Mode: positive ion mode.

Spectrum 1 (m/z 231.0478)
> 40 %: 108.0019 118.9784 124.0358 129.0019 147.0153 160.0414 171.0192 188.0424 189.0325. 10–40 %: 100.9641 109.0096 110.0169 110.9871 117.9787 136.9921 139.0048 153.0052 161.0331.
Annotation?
Likely calcium adduct ion: CaC7H15N2O2S+. (p = 0.56). RT 0.4 min.

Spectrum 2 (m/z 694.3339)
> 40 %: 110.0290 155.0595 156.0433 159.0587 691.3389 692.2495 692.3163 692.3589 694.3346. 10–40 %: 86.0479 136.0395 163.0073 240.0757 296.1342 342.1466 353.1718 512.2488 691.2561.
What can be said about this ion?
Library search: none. Formula: undetermined. RT 3.0 min.

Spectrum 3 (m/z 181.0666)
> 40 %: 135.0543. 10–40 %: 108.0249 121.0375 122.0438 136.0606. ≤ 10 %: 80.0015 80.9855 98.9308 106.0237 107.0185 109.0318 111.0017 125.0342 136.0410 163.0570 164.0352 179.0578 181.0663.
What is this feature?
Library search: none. Formula: undetermined. RT 2.4 min.

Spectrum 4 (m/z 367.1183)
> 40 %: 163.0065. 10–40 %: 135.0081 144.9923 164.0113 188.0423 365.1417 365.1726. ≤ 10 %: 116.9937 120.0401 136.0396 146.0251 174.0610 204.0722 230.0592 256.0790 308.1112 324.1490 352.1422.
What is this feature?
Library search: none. Formula: undetermined. RT 3.4 min.

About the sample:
Organisms in the study include: Paenibacillus peoriae KCTC 3763, Pseudomonas fluorescens
MS platform: impact HD
Study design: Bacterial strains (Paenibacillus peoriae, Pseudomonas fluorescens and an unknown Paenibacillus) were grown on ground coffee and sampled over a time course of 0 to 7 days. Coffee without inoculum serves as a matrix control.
Run details: time: day 0; extract: 50% methanol in water; material: ground coffee culture extract
Data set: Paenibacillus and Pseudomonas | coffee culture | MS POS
